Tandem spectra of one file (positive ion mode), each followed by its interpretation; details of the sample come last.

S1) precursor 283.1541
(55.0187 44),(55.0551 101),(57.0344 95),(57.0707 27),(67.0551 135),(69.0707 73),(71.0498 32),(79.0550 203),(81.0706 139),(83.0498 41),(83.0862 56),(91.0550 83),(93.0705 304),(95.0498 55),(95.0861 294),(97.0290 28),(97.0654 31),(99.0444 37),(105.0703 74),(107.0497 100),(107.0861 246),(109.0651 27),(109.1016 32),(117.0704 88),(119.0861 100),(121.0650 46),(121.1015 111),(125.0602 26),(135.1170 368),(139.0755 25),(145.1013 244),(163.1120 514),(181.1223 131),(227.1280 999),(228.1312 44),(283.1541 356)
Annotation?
Likely formula C15H22O5 ([M+H]+, ion C15H23O5+). CE 27.5.
Fragment ions: 283.1541 C15H23O5+ (precursor) | 227.1280 C12H19O4+ loss of C3H4O | 181.1223 C11H17O2+ | 163.1120 C11H15O+ | 145.1013 C11H13+ | 135.1170 C10H15+ | 121.1015 C9H13+ | 121.0650 C8H9O+ | 119.0861 C9H11+ | 117.0704 C9H9+ | 107.0861 C8H11+ | 107.0497 C7H7O+ | 105.0703 C8H9+ | 95.0861 C7H11+ | 95.0498 C6H7O+ | 93.0705 C7H9+ | 91.0550 C7H7+ | 83.0862 C6H11+ | 83.0498 C5H7O+ | 81.0706 C6H9+ | 79.0550 C6H7+ | 69.0707 C5H9+ | 67.0551 C5H7+ | 57.0344 C3H5O+ | 55.0551 C4H7+ | 55.0187 C3H3O+

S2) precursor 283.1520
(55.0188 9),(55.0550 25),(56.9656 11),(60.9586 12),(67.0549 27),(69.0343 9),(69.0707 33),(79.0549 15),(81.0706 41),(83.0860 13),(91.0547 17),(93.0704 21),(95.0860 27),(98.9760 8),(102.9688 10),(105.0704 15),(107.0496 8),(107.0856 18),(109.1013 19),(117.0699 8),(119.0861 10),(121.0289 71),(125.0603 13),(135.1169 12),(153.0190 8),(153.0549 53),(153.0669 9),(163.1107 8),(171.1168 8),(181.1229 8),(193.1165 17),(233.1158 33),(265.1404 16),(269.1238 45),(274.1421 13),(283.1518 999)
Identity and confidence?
Fragments with one fitting formula: 171.1168 C13H15+, 119.0861 C9H11+, 117.0699 C9H9+, 109.1013 C8H13+, 107.0856 C8H11+, 105.0704 C8H9+, 95.0860 C7H11+, 93.0704 C7H9+, 91.0547 C7H7+, 83.0860 C6H11+, 81.0706 C6H9+, 79.0549 C6H7+, 67.0549 C5H7+. Possible markers: 91.0547 (benzyl or tropylium). CE 27.5.

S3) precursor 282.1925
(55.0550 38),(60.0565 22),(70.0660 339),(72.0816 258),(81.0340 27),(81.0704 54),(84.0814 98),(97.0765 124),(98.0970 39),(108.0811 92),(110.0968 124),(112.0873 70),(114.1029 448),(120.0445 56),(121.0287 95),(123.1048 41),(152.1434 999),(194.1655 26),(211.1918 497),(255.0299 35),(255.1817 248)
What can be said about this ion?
Precursor loses HCN to 255.1817. Fragments with one fitting formula: 152.1434 C10H18N+, 114.1029 C5H12N3+, 112.0873 C5H10N3+, 110.0968 C7H12N+, 108.0811 C7H10N+, 97.0765 C5H9N2+, 81.0704 C6H9+. Tentative formulas, best first: C13H24N5O2+ (80% of fragment height). CE 27.5.

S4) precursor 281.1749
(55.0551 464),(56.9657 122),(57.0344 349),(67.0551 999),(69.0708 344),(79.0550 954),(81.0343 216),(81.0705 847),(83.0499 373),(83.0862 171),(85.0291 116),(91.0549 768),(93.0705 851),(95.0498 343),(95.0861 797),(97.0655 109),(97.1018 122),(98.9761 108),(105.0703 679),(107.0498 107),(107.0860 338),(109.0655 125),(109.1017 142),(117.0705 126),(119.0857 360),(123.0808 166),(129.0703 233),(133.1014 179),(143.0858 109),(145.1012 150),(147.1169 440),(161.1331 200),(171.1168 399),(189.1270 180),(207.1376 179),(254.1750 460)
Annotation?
Fragments with one fitting formula: 161.1331 C12H17+, 147.1169 C11H15+, 145.1012 C11H13+, 133.1014 C10H13+, 123.0808 C8H11O+, 119.0857 C9H11+, 117.0705 C9H9+, 109.1017 C8H13+, 109.0655 C7H9O+, 107.0860 C8H11+, 107.0498 C7H7O+, 105.0703 C8H9+, 97.1018 C7H13+, 97.0655 C6H9O+, 95.0861 C7H11+, 95.0498 C6H7O+, 93.0705 C7H9+, 91.0549 C7H7+, 85.0291 C4H5O2+, 83.0862 C6H11+, 83.0499 C5H7O+, 81.0705 C6H9+, 79.0550 C6H7+. Possible markers: 91.0549 (benzyl or tropylium). CE 27.5.

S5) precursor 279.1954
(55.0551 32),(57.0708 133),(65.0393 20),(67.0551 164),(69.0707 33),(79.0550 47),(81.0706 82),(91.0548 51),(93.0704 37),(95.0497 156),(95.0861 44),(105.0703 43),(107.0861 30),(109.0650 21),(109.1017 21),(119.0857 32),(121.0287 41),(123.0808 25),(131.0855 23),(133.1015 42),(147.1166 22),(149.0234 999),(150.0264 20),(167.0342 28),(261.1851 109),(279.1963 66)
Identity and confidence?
The ion is C17H27O3+. CE 27.5.

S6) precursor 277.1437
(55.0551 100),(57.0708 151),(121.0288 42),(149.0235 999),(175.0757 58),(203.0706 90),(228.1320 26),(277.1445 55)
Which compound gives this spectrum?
Likely formula C16H20O4 ([M+H]+, ion C16H21O4+). Class: Benzene and substituted derivatives. CE 27.5.
Fragment ions: 277.1445 C16H21O4+ (precursor) | 203.0706 C12H11O3+ loss of C4H10O | 175.0757 C11H11O2+ | 149.0235 C8H5O3+ | 121.0288 C7H5O2+ | 57.0708 C4H9+ | 55.0551 C4H7+
Structure candidates for C16H20O4 [M+H]+, most likely first: Phthalic acid, isobutyl 2-methylallyl ester, C=C(C)COC(=O)c1ccccc1C(=O)OCC(C)C (0.09) | C=C(C)COC(=O)c1ccccc1C(=O)OCCCC (in silico) (0.04) | other (0.87)

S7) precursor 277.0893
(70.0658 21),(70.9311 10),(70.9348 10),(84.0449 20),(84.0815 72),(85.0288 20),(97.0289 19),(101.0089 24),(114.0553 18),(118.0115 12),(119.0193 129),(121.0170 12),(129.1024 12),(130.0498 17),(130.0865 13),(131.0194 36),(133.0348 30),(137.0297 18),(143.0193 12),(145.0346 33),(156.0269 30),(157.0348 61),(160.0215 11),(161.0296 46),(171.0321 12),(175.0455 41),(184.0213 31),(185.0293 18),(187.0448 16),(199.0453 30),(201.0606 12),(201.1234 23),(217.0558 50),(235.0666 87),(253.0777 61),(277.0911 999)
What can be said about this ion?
Fragments with one fitting formula: 130.0865 C6H12NO2+, 130.0498 C5H8NO3+, 129.1024 C6H13N2O+, 114.0553 C5H8NO2+, 97.0289 C5H5O2+, 85.0288 C4H5O2+, 84.0449 C4H6NO+, 70.0658 C4H8N+. Possible markers: 84.0449 (glutamate or glutamine fragment), 70.0658 (proline immonium). CE 27.5.

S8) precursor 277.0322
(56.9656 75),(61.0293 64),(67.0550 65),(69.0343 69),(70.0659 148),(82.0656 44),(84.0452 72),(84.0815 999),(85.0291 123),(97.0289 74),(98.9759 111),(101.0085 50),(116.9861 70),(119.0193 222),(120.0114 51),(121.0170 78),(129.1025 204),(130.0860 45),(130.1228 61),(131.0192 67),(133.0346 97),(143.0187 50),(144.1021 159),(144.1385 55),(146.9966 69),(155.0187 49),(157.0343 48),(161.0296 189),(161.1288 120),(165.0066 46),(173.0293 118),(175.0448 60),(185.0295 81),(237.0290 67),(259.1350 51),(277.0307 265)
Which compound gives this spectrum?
Fragments with one fitting formula: 97.0289 C5H5O2+, 85.0291 C4H5O2+, 84.0452 C4H6NO+. CE 27.5.

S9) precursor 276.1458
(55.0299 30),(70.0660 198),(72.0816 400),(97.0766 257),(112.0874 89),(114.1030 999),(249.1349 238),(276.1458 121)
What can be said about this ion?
Precursor loses HCN to 249.1349. Fragments with one fitting formula: 114.1030 C5H12N3+, 112.0874 C5H10N3+, 97.0766 C5H9N2+. CE 27.5.

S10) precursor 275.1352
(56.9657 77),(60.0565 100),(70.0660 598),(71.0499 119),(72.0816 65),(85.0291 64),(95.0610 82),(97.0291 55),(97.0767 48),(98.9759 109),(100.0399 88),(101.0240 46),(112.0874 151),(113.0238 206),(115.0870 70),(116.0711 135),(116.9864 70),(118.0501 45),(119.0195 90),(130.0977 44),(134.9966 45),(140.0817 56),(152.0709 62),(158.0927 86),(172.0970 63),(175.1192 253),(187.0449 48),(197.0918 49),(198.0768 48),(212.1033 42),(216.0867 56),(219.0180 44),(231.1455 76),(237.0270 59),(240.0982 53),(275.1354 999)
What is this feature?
Tentatively 5-carbamimidamido-2-(3-carboxypropanoylamino)pentanoic acid, NC(N)=NCCCC(NC(=O)CCC(=O)O)C(=O)O or a related isomer (C10H18N4O5, [M+H]+). Class: Carboxylic acids and derivatives. CE 27.5.
Fragment ions: 275.1354 C10H19N4O5+ (precursor) | 240.0982 C10H14N3O4+ loss of H2O + NH3 | 231.1455 C9H19N4O3+ loss of CO2 | 216.0867 C9H14NO5+ loss of CH5N3 | 212.1033 C9H14N3O3+ loss of CH5NO2 | 198.0768 C9H12NO4+ loss of CH7N3O | 197.0918 C9H13N2O3+ loss of CH6N2O2 | 175.1192 C6H15N4O2+ | 172.0970 C8H14NO3+ | 158.0927 C6H12N3O2+ | 152.0709 C8H10NO2+ | 140.0817 C6H10N3O+ | 130.0977 C5H12N3O+ | 118.0501 C4H8NO3+ | 116.0711 C5H10NO2+ | 115.0870 C5H11N2O+ | 113.0238 C5H5O3+ | 112.0874 C5H10N3+ | 101.0240 C4H5O3+ | 100.0399 C4H6NO2+ | 97.0767 C5H9N2+ | 97.0291 C5H5O2+ | 95.0610 C5H7N2+ | 85.0291 C4H5O2+ | 72.0816 C4H10N+ | 71.0499 C4H7O+ | 70.0660 C4H8N+
Structure candidates for C10H18N4O5 [M+H]+, most likely first: 5-carbamimidamido-2-(3-carboxypropanoylamino)pentanoic acid, NC(N)=NCCCC(NC(=O)CCC(=O)O)C(=O)O (0.11) | other (0.89)

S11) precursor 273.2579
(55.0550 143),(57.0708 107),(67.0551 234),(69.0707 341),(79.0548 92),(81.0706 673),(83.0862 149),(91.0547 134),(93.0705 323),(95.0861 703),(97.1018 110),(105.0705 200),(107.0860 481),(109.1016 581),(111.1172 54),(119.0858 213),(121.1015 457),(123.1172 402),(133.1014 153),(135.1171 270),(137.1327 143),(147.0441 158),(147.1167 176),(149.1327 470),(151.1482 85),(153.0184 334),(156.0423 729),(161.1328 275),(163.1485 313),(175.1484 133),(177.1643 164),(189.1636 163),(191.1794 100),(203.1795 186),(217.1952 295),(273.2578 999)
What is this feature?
The ion is C20H33+. CE 27.5.
Fragment ions: 273.2578 C20H33+ (precursor) | 217.1952 C16H25+ loss of C4H8 | 203.1795 C15H23+ loss of C5H10 | 191.1794 C14H23+ loss of C6H10 | 189.1636 C14H21+ loss of C6H12 | 177.1643 C13H21+ loss of C7H12 | 175.1484 C13H19+ loss of C7H14 | 163.1485 C12H19+ | 161.1328 C12H17+ | 151.1482 C11H19+ | 149.1327 C11H17+ | 147.1167 C11H15+ | 137.1327 C10H17+ | 135.1171 C10H15+ | 133.1014 C10H13+ | 123.1172 C9H15+ | 121.1015 C9H13+ | 119.0858 C9H11+ | 111.1172 C8H15+ | 109.1016 C8H13+ | 107.0860 C8H11+ | 105.0705 C8H9+ | 97.1018 C7H13+ | 95.0861 C7H11+ | 93.0705 C7H9+ | 91.0547 C7H7+ | 83.0862 C6H11+ | 81.0706 C6H9+ | 79.0548 C6H7+ | 69.0707 C5H9+ | 67.0551 C5H7+ | 57.0708 C4H9+ | 55.0550 C4H7+

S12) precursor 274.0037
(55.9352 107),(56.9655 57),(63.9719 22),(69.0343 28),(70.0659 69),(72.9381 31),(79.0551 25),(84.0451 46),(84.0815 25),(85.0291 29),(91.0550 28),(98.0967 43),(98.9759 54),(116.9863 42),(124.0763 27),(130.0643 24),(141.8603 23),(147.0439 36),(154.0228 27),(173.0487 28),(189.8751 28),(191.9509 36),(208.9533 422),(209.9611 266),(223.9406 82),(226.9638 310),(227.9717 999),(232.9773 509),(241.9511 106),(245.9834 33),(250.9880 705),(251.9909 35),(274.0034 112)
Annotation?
Likely inorganic or metal-containing ion. CE 27.5.

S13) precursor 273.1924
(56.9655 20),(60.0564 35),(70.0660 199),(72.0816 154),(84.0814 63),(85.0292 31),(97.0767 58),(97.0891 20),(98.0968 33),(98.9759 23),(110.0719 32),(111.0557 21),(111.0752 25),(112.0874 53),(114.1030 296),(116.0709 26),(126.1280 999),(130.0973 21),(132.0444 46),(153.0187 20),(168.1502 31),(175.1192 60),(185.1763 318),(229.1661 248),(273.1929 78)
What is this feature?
Tentative composition C12H25N4O3+. Class: Carboxylic acids and derivatives. CE 27.5.
Fragment ions: 273.1929 C12H25N4O3+ (precursor) | 229.1661 C10H21N4O2+ loss of C2H4O | 185.1763 C9H21N4+ loss of C3H4O3 | 175.1192 C6H15N4O2+ loss of C6H10O | 132.0444 C8H6NO+ | 126.1280 C8H16N+ | 114.1030 C5H12N3+ | 112.0874 C5H10N3+ | 97.0767 C5H9N2+ | 84.0814 C5H10N+ | 72.0816 C4H10N+ | 70.0660 C4H8N+

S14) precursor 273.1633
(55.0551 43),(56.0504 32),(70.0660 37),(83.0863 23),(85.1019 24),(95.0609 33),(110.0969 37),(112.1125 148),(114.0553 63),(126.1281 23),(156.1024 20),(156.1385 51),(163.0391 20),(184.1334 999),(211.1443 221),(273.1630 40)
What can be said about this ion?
Tentative composition C13H25N2O2S+. CE 27.5.
Fragment ions: 273.1630 C13H25N2O2S+ (precursor) | 211.1443 C11H19N2O2+ loss of C2H6S | 184.1334 C10H18NO2+ loss of C3H7NS | 156.1385 C9H18NO+ | 114.0553 C5H8NO2+ | 112.1125 C7H14N+ | 55.0551 C4H7+

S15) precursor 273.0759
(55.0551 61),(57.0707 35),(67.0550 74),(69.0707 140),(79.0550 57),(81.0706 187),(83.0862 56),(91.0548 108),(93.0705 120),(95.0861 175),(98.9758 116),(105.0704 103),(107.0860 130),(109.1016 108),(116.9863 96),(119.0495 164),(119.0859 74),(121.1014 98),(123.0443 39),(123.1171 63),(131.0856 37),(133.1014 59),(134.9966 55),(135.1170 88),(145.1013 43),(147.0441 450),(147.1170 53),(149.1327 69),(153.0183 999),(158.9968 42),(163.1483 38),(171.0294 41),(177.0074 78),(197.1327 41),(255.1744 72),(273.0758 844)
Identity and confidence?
[M+H]+ of C15H12O5, probably naringenin, O=C1CC(c2ccc(O)cc2)Oc2cc(O)cc(O)c21. CE 27.5.
Fragment ions: 273.0758 C15H13O5+ (precursor) | 171.0294 C7H7O5+ | 153.0183 C7H5O4+ | 147.0441 C9H7O2+ | 119.0495 C8H7O+ | 105.0704 C8H9+ | 93.0705 C7H9+ | 91.0548 C7H7+ benzyl/tropylium | 79.0550 C6H7+ | 67.0550 C5H7+ | 55.0551 C4H7+
Structure candidates for C15H12O5 [M+H]+, most likely first: naringenin, O=C1CC(c2ccc(O)cc2)Oc2cc(O)cc(O)c21 (0.78) | Naringenin chalcone, O=C(C=Cc1ccc(O)cc1)c1c(O)cc(O)cc1O (0.14) | other (0.08)

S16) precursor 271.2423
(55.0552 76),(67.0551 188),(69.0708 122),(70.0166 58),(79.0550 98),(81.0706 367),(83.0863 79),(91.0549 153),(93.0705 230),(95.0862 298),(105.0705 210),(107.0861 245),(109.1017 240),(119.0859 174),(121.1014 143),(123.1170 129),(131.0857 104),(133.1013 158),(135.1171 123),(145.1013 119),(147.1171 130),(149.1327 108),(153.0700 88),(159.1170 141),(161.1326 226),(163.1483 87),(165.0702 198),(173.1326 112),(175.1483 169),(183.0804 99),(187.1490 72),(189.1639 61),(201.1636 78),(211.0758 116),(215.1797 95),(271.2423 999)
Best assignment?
Precursor loses C4H8 to 215.1797. Fragments with one fitting formula: 173.1326 C13H17+, 163.1483 C12H19+, 161.1326 C12H17+, 159.1170 C12H15+, 149.1327 C11H17+, 147.1171 C11H15+, 145.1013 C11H13+, 135.1171 C10H15+, 133.1013 C10H13+, 131.0857 C10H11+, 123.1170 C9H15+, 121.1014 C9H13+, 119.0859 C9H11+, 109.1017 C8H13+, 107.0861 C8H11+, 105.0705 C8H9+, 95.0862 C7H11+, 93.0705 C7H9+, 91.0549 C7H7+, 83.0863 C6H11+, 81.0706 C6H9+. Possible markers: 91.0549 (benzyl or tropylium). CE 27.5.

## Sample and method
Organism listed for the study: Macadamia ternifolia
Acquired on: Q Exactive
Title: Reference metabolome of Macadamia ternifolia, several tissues, redundant spectra removed
